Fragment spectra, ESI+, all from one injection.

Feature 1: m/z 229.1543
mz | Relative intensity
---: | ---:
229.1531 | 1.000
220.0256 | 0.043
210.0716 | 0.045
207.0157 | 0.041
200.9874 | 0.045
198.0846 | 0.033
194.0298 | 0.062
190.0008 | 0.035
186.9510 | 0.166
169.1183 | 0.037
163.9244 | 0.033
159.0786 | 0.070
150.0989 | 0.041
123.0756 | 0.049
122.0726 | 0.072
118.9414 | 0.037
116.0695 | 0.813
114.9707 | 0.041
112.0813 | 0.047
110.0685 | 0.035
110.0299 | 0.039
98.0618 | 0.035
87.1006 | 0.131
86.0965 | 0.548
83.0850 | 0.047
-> Likely formula C11H20N2O3 ([M+H]+, ion C11H21N2O3+). Likely class: Carboxylic acids and derivatives. This scan alone may not settle the call. Estimated probability 0.93. RT 2.2 min.
Structure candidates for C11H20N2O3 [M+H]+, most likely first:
- H-Ile-Pro-OH, CCC(C)C(N)C(=O)N1CCCC1C(=O)O, p=9%
- Leucylproline, CC(C)CC(N)C(=O)N1CCCC1C(=O)O, p=7%
- other, p=84%

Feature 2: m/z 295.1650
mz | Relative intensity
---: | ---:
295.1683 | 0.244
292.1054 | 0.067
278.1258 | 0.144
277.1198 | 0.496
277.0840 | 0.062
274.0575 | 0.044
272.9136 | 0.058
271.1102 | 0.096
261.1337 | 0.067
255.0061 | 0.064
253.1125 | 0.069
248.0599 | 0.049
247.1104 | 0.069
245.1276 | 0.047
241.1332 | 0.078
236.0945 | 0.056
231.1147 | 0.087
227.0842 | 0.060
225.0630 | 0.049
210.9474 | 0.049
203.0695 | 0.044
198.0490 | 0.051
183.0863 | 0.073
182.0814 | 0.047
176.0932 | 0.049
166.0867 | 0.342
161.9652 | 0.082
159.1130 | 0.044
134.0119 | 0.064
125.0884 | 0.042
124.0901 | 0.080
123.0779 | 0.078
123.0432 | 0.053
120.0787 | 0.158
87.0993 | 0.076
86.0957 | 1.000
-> Best ion formula, uncertain: C15H23N2O4+. Likely class: Carboxylic acids and derivatives. Estimated probability 0.59. RT 2.3 min.
Structure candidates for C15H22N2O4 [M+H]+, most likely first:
- H-Leu-Tyr-OH, CC(C)CC(N)C(=O)NC(Cc1ccc(O)cc1)C(=O)O, p=20%
- Ile-Tyr, CCC(C)C(N)C(=O)NC(Cc1ccc(O)cc1)C(=O)O, p=4%
- other, p=76%

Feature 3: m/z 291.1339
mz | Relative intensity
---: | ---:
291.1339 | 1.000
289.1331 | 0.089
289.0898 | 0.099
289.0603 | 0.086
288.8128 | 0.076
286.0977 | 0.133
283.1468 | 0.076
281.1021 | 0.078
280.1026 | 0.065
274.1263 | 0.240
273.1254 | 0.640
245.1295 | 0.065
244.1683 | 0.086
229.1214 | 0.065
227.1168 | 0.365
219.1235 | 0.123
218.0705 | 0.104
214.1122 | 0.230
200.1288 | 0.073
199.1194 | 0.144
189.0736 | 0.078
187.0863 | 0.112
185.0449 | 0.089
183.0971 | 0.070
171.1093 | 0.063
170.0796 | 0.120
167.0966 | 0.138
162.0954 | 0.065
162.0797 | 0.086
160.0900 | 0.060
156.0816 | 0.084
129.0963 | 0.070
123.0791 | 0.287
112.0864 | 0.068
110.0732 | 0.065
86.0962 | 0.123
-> Neutral losses: CH2O2 + H2O to 227.1168. Assigned ions: 227.1168 C14H15N2O+, 187.0863 C11H11N2O+, 86.0962 C5H12N+. Best ion formula, uncertain: C15H19N2O4+. RT 2.3 min.

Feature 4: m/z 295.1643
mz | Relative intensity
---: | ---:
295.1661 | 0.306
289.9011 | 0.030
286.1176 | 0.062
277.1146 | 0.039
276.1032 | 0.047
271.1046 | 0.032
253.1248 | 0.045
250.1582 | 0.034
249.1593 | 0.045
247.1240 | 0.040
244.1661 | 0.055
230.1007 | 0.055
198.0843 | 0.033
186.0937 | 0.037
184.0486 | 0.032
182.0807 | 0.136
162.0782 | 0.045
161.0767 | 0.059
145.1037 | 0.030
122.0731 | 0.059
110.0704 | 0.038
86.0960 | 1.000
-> [M+H]+ of C15H22N2O4; a weak lead is H-Leu-Tyr-OH, CC(C)CC(N)C(=O)NC(Cc1ccc(O)cc1)C(=O)O or something close to it. Likely class: Carboxylic acids and derivatives. Estimated probability 0.58. RT 2.3 min.
Structure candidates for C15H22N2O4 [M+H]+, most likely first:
- H-Leu-Tyr-OH, CC(C)CC(N)C(=O)NC(Cc1ccc(O)cc1)C(=O)O, p=35%
- Ile-Tyr, CCC(C)C(N)C(=O)NC(Cc1ccc(O)cc1)C(=O)O, p=8%
- other, p=57%

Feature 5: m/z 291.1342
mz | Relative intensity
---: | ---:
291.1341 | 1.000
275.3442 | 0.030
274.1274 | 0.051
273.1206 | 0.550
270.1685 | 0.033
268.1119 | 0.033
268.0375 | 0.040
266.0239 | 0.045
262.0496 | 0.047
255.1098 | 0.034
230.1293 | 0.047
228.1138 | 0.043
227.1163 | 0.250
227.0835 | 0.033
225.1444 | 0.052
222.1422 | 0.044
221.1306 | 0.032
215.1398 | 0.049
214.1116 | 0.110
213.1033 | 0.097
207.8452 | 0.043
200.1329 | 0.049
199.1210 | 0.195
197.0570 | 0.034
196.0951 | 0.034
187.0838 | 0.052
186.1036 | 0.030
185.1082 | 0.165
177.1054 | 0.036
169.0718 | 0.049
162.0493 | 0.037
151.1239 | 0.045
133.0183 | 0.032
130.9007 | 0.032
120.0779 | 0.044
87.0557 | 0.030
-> Likely formula C15H18N2O4 ([M+H]+, ion C15H19N2O4+). RT 2.3 min.

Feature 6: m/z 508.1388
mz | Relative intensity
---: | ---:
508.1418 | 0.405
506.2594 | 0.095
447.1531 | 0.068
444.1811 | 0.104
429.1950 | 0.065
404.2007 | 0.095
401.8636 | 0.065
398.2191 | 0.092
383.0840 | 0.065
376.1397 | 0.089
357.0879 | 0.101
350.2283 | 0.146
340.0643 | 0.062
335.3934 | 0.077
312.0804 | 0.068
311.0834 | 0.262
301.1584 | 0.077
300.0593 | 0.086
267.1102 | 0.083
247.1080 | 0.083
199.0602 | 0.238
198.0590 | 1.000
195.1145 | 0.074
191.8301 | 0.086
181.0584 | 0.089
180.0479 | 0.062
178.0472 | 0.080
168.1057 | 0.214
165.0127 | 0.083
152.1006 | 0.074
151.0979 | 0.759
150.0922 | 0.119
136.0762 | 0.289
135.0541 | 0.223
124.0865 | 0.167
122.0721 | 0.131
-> Fragments with one fitting formula: 136.0762 C8H10NO+, 124.0865 C6H10N3+. RT 2.3 min.

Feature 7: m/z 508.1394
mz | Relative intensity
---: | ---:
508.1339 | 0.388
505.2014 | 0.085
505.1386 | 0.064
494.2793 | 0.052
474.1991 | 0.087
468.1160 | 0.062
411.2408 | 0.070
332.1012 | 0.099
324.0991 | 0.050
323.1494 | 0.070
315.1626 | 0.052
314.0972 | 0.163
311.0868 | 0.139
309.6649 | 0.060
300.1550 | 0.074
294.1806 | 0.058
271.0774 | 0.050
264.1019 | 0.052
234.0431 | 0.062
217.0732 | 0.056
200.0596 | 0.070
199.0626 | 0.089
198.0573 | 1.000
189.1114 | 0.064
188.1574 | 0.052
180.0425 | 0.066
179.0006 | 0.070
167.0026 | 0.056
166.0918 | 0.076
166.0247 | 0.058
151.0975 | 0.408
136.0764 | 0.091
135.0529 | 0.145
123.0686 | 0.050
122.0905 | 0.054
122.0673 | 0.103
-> Fragment formulas: 314.0972 C12H16N3O7+, 198.0573 C9H12NO2S+. Best ion formula, uncertain: C22H26N3O9S+. Estimated probability 0.58. RT 2.3 min.
Structure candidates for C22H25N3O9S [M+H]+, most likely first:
- COc1c(C)cnc(CS(=O)c2nc3ccc(OC4OC(C(=O)O)C(O)C(O)C4O)cc3[nH]2)c1C (in silico), p=11%
- other, p=89%

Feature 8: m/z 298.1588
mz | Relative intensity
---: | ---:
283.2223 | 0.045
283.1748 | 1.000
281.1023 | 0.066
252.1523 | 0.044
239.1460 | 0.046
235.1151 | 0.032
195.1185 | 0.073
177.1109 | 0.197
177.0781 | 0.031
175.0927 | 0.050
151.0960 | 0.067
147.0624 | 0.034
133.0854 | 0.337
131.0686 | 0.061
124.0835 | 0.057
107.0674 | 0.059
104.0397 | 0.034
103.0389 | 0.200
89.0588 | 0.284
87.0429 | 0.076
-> Fragments with one fitting formula: 103.0389 C4H7O3+, 89.0588 C4H9O2+, 87.0429 C4H7O2+. RT 2.4 min.

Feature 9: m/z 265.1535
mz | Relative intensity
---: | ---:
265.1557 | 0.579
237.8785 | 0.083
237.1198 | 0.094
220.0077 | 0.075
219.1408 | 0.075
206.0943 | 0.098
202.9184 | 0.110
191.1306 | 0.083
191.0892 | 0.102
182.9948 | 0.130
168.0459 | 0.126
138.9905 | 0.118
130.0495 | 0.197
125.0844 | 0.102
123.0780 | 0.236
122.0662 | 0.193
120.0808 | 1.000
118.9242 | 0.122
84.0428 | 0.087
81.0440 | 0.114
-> Best ion formula, uncertain: C14H21N2O3+. This scan alone may not settle the call. Estimated probability 0.73. RT 2.4 min.
Structure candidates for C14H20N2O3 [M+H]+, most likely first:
- Phenylalanylvaline, CC(C)C(NC(=O)C(N)Cc1ccccc1)C(=O)O, p=12%
- other, p=88%

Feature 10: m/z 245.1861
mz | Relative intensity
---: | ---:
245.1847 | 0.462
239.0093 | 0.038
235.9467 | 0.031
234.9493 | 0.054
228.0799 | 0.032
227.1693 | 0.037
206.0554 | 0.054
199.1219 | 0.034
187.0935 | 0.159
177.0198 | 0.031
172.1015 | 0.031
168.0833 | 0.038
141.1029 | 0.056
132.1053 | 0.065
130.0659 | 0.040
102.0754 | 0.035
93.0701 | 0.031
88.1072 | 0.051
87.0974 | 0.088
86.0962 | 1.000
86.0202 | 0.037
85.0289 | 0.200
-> Likely Leucylleucine, CC(C)CC(N)C(=O)NC(CC(C)C)C(=O)O or a close isomer (C12H24N2O3, [M+H]+). Likely class: Carboxylic acids and derivatives. This scan alone may not settle the call. Estimated probability 0.71. RT 2.5 min.
Structure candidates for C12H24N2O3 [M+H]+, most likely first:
- Leucylleucine, CC(C)CC(N)C(=O)NC(CC(C)C)C(=O)O, p=47%
- H-Leu-Ile-OH, CCC(C)C(NC(=O)C(N)CC(C)C)C(=O)O, p=4%
- H-Ile-Leu-OH, CCC(C)C(N)C(=O)NC(CC(C)C)C(=O)O, p=4%
- Isoleucylisoleucine, CCC(C)C(N)C(=O)NC(C(=O)O)C(C)CC, p=3%
- other, p=42%

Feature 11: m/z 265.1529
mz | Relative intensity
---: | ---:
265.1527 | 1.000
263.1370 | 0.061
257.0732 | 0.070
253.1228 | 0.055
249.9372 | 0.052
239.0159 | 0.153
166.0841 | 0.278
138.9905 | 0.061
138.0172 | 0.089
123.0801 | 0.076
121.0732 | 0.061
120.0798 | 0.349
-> Composition C14H21N2O3+; not identified further. This scan alone may not settle the call. RT 2.6 min.

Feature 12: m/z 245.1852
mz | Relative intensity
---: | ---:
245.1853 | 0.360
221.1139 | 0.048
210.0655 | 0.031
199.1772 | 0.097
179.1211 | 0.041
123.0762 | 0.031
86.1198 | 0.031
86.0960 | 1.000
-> Likely formula C12H24N2O3 ([M+H]+, ion C12H25N2O3+). Likely class: Carboxylic acids and derivatives. This scan alone may not settle the call. Estimated probability 0.84. RT 2.6 min.
Structure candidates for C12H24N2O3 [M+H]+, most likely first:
- Leucylleucine, CC(C)CC(N)C(=O)NC(CC(C)C)C(=O)O, p=24%
- H-Leu-Ile-OH, CCC(C)C(NC(=O)C(N)CC(C)C)C(=O)O, p=7%
- 2-[[(2S)-2-amino-4-methylpentanoyl]amino]hexanoic acid, CCCCC(NC(=O)C(N)CC(C)C)C(=O)O, p=6%
- H-Ile-Leu-OH, CCC(C)C(N)C(=O)NC(CC(C)C)C(=O)O, p=3%
- other, p=60%

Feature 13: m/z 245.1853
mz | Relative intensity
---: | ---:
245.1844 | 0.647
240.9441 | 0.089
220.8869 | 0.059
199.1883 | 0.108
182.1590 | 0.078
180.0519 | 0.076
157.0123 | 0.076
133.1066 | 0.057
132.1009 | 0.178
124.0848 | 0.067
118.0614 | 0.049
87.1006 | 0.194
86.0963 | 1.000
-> Likely formula C12H24N2O3 ([M+H]+, ion C12H25N2O3+). This scan alone may not settle the call. Estimated probability 0.90. RT 2.6 min.
Structure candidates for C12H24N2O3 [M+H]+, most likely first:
- Leucylleucine, CC(C)CC(N)C(=O)NC(CC(C)C)C(=O)O, p=9%
- H-Leu-Ile-OH, CCC(C)C(NC(=O)C(N)CC(C)C)C(=O)O, p=7%
- H-Ile-Leu-OH, CCC(C)C(N)C(=O)NC(CC(C)C)C(=O)O, p=3%
- other, p=81%

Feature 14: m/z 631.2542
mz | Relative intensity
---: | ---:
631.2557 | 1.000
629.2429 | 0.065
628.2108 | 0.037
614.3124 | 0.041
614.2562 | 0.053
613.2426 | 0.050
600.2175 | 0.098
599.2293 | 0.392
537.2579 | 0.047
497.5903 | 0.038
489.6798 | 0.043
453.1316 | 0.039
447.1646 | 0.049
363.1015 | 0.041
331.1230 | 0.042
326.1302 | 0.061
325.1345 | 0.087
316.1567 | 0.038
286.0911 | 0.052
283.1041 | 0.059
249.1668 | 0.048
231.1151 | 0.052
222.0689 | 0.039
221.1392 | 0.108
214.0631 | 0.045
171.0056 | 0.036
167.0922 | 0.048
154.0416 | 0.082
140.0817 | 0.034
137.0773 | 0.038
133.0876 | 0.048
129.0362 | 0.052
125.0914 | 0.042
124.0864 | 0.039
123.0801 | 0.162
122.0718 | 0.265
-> Neutral losses: H2O to 613.2426, CH4O to 599.2293. RT 2.6 min.

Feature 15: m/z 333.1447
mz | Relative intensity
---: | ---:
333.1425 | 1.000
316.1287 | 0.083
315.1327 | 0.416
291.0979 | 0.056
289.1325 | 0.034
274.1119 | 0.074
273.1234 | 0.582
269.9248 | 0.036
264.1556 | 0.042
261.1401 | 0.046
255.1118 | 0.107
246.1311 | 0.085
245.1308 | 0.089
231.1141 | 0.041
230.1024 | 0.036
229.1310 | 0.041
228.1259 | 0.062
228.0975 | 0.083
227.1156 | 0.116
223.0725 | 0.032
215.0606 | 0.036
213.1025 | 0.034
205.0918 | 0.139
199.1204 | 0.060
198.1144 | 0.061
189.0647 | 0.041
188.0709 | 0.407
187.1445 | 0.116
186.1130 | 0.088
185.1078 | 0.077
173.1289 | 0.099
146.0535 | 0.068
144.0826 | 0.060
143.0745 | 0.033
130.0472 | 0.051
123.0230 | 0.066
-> Neutral losses: H2O to 315.1327, C2H4O2 to 273.1234. Best ion formula, uncertain: C17H21N2O5+. Estimated probability 0.57. RT 2.6 min.

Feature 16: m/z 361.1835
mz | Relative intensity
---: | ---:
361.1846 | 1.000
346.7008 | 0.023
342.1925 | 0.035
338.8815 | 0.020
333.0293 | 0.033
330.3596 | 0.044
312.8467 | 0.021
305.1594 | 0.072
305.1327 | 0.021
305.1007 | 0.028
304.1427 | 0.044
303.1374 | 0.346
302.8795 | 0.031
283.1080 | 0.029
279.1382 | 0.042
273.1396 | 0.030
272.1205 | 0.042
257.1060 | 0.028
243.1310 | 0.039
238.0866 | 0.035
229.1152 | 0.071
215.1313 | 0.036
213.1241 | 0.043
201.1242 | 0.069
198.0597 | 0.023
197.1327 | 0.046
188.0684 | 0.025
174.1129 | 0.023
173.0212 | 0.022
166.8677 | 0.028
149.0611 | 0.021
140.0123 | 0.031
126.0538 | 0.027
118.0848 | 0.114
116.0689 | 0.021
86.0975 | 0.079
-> Best ion formula, uncertain: C13H25N6O6+. The call may need more than this one scan. RT 2.6 min.

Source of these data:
Organism: Homo sapiens
Acquired on: maXis impact HD
Sample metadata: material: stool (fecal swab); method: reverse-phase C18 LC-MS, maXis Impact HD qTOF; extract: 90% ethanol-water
Title: American Gut Phase 1 - Metabolomics
